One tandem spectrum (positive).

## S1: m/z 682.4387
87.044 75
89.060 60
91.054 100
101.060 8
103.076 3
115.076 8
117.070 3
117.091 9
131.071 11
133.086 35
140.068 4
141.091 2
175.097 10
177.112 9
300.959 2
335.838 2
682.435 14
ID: Candidate ion formulas, none certain: C33H64NO13+, score 0.67. The first would be C33H60O13 as [M+NH4]+. If C33H64NO13+: main product ions: 177.112 C8H17O4+, 175.097 C8H15O4+, 133.086 C6H13O3+, 131.071 C6H11O3+, 117.091 C6H13O2+, 115.076 C6H11O2+, 101.060 C5H9O2+, 91.054 C7H7+, 89.060 C4H9O2+, 87.044 C4H7O2+. Observed at 7.9 min.

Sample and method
Organism: Pseudo-nitzschia delicatissima
MS platform: Q-Exactive
Preparation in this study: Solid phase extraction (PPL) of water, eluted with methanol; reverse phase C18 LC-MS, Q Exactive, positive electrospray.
Material: culture dissolved organic matter
Extract: filtered (DOM)
Title: Pseudonitzschia Metabolomes
